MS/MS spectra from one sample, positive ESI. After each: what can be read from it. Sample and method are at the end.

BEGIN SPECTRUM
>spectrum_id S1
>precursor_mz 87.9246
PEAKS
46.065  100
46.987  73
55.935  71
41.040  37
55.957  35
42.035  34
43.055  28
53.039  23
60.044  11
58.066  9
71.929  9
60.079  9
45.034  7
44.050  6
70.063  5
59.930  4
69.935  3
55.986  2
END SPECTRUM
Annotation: Not annotated.

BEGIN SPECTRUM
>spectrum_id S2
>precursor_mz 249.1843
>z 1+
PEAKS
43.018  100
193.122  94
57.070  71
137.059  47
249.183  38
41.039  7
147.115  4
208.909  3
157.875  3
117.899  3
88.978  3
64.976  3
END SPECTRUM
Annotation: [M+H]+ of C16H24O2, probably 3',5'-Bis(tert-butyl)-4'-hydroxyacetophenone, CC(=O)c1cc(C(C)(C)C)c(O)c(C(C)(C)C)c1.
Peak formulas, by exact mass: m/z 41.039 C3H5+ | m/z 43.018 C2H3O+ | m/z 57.070 C4H9+ | m/z 137.059 C8H9O2+ | m/z 193.122 C12H17O2+ (C4H8 lost) | m/z 249.183 C16H25O2+ precursor
Structure candidates for C16H24O2 [M+H]+, most likely first: 3',5'-Bis(tert-butyl)-4'-hydroxyacetophenone, CC(=O)c1cc(C(C)(C)C)c(O)c(C(C)(C)C)c1 0.81 | 1-(2,3-ditert-butyl-4-hydroxyphenyl)ethanone, CC(=O)c1ccc(O)c(C(C)(C)C)c1C(C)(C)C 0.03 | other 0.16

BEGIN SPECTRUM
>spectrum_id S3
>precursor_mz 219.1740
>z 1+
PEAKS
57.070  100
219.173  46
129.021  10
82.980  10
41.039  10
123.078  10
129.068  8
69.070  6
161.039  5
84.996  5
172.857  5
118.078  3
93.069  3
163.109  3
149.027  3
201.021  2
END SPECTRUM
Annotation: Ion C15H23O+, likely [M+H]+ of C15H22O; structure open.
Peak formulas, by exact mass: m/z 41.039 C3H5+ | m/z 57.070 C4H9+ | m/z 69.070 C5H9+ | m/z 219.173 C15H23O+ precursor

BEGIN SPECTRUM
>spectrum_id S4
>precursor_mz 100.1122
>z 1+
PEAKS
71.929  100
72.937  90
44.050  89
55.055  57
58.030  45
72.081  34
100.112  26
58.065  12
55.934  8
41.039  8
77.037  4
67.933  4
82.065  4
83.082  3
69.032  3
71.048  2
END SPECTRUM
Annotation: Ion C6H14N+, likely [M+H]+ of C6H13N; structure open.

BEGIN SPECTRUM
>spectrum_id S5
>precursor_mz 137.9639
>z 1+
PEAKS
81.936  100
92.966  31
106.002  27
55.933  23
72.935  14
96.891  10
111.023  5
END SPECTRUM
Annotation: Likely inorganic or metal-containing ion.

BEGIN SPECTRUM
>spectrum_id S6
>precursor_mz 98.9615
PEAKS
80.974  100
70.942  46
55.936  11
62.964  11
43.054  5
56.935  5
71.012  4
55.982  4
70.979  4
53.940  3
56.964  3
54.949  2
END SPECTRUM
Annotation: Likely inorganic or metal-containing ion.

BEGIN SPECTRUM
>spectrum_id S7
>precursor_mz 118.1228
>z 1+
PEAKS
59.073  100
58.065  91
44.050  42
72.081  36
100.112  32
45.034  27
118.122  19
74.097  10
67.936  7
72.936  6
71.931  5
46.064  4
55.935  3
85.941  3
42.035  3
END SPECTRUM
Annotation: [M+H]+ of C6H15NO, probably N,N-Diethylethanolamine, CCN(CC)CCO. Likely class: Organonitrogen compounds.
Peak formulas, by exact mass: m/z 44.050 C2H6N+ (C4H10O lost) | m/z 45.034 C2H5O+ (C4H11N lost) | m/z 58.065 C3H8N+ (C3H8O lost) | m/z 72.081 C4H10N+ (C2H6O lost) | m/z 74.097 C4H12N+ (C2H4O lost) | m/z 100.112 C6H14N+ (H2O lost) | m/z 118.122 C6H16NO+ precursor
Structure candidates for C6H15NO [M+H]+, most likely first: N,N-Diethylethanolamine, CCN(CC)CCO 0.80 | other 0.20

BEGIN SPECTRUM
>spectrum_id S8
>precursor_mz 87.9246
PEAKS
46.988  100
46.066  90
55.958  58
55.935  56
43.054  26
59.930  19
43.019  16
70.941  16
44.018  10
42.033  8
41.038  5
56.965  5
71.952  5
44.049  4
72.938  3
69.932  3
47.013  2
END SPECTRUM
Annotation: Precursor loses CO to 59.930.

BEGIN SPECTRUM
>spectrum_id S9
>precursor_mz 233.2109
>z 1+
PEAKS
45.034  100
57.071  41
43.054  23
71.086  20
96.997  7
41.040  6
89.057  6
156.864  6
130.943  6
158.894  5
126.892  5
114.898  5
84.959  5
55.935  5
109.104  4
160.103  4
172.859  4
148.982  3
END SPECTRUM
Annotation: Tentative composition C13H29O3+. This spectrum alone may not be enough to confirm it.
Peak formulas, by exact mass: m/z 43.054 C3H7+ | m/z 45.034 C2H5O+ | m/z 71.086 C5H11+
Structure candidates for C13H28O3 [M+H]+, most likely first: 2-(2-nonoxyethoxy)ethanol, CCCCCCCCCOCCOCCO 0.41 | 2-[2-(7-methyloctoxy)ethoxy]ethanol, CC(C)CCCCCCOCCOCCO 0.03 | other 0.56

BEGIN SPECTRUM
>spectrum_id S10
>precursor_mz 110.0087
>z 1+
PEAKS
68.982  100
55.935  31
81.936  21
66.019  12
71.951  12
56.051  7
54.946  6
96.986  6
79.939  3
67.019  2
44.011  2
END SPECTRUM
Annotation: Likely inorganic or metal-containing ion.

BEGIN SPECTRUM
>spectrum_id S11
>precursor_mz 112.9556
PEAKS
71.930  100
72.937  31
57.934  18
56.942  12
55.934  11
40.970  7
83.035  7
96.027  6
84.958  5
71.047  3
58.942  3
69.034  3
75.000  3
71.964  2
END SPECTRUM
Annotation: Likely inorganic or metal-containing ion.

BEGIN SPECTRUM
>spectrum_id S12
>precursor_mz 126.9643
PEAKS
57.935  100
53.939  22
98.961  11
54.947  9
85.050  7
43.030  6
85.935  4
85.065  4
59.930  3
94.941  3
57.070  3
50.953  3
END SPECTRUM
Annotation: Likely inorganic or metal-containing ion.

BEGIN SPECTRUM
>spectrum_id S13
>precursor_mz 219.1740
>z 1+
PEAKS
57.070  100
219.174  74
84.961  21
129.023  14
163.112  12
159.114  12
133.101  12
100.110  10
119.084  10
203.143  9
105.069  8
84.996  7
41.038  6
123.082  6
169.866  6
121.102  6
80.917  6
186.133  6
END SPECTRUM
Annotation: Ion C15H23O+, likely [M+H]+ of C15H22O; structure open.
Peak formulas, by exact mass: m/z 41.038 C3H5+ | m/z 57.070 C4H9+ | m/z 105.069 C8H9+ | m/z 121.102 C9H13+ (C6H10O lost) | m/z 133.101 C10H13+ (C5H10O lost) | m/z 203.143 C14H19O+ (CH4 lost) | m/z 219.174 C15H23O+ precursor

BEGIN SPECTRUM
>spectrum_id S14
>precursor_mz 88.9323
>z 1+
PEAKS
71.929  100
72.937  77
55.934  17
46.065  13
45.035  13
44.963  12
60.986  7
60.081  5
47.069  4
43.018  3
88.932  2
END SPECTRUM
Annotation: Likely inorganic or metal-containing ion.

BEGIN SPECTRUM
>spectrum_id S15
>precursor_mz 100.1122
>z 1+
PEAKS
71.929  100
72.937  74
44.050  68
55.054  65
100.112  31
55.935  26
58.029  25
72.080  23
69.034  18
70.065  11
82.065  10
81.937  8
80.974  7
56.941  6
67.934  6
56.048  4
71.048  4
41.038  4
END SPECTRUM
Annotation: Ion C6H14N+, likely [M+H]+ of C6H13N; structure open.

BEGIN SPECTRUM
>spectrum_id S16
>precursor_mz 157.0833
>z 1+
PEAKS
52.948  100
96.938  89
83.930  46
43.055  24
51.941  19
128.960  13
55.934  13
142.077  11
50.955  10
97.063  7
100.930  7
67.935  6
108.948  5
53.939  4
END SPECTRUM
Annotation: Likely inorganic or metal-containing ion.

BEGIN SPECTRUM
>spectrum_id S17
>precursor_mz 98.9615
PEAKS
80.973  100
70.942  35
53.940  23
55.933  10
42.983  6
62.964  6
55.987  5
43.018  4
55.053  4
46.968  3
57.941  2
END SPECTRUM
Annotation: Likely inorganic or metal-containing ion.

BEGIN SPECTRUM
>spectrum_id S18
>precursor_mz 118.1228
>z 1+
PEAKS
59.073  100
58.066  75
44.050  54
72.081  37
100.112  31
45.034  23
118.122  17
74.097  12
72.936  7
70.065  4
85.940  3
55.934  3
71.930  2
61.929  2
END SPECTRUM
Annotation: [M+H]+ of C6H15NO, probably N,N-Diethylethanolamine, CCN(CC)CCO.
Peak formulas, by exact mass: m/z 44.050 C2H6N+ (C4H10O lost) | m/z 45.034 C2H5O+ (C4H11N lost) | m/z 58.066 C3H8N+ (C3H8O lost) | m/z 72.081 C4H10N+ (C2H6O lost) | m/z 74.097 C4H12N+ (C2H4O lost) | m/z 100.112 C6H14N+ (H2O lost) | m/z 118.122 C6H16NO+ precursor
Structure candidates for C6H15NO [M+H]+, most likely first: N,N-Diethylethanolamine, CCN(CC)CCO 0.80 | other 0.20

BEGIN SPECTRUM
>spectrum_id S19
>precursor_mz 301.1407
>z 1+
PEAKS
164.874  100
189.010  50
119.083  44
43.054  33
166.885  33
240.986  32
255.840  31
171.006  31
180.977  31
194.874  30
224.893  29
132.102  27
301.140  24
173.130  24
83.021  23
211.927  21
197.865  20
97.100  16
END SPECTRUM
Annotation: Tentative composition C16H22NaO4+. Some main peaks are unassigned, so the spectrum may be mixed.

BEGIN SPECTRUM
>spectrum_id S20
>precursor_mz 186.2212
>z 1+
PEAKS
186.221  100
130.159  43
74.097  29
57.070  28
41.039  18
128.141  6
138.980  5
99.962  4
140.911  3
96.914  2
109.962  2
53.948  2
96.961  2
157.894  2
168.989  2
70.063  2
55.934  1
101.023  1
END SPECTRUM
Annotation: Tentative composition C12H28N+. This spectrum alone may not be enough to confirm it.
Peak formulas, by exact mass: m/z 41.039 C3H5+ | m/z 57.070 C4H9+ | m/z 74.097 C4H12N+ | m/z 130.159 C8H20N+ (C4H8 lost) | m/z 186.221 C12H28N+ precursor

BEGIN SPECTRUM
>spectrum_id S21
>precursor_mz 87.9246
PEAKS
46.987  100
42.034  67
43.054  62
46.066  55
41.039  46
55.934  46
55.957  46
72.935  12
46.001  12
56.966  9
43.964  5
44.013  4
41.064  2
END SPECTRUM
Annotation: Likely inorganic or metal-containing ion.

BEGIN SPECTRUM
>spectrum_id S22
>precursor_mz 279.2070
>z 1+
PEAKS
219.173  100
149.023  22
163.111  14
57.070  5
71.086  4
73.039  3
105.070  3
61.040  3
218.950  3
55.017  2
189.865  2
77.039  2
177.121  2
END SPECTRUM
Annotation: Ion C16H27N2O2+, likely [M+H]+ of C16H26N2O2; structure open.
Peak formulas, by exact mass: m/z 57.070 C4H9+ | m/z 71.086 C5H11+ | m/z 163.111 C11H15O+ | m/z 219.173 C15H23O+ (CH4N2O lost)
Structure candidates for C16H26N2O2 [M+H]+, most likely first: CN(Cc1cc(C(C)(C)C)c(O)c(C(C)(C)C)c1)N=O (in silico) 0.14 | (3,5-ditert-butyl-4-hydroxyphenyl)methylurea, CC(C)(C)c1cc(CNC(N)=O)cc(C(C)(C)C)c1O 0.11 | other 0.75

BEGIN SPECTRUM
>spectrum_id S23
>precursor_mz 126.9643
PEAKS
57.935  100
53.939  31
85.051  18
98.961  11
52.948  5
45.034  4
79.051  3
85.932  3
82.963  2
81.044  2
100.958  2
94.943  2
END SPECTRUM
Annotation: Likely inorganic or metal-containing ion.

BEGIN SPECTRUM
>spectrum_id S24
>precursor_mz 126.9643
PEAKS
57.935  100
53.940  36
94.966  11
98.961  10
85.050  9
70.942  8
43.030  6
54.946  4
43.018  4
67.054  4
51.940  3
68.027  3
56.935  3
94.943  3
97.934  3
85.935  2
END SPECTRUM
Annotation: Likely inorganic or metal-containing ion.

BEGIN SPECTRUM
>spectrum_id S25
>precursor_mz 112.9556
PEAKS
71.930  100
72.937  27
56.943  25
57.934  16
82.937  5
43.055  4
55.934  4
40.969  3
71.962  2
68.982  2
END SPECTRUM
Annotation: Likely inorganic or metal-containing ion.

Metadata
Organism: Homo sapiens
Instrument: 6545 Q-TOF LC/MS
Dataset: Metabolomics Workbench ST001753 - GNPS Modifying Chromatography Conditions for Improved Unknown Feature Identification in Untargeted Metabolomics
Tags: GNPS
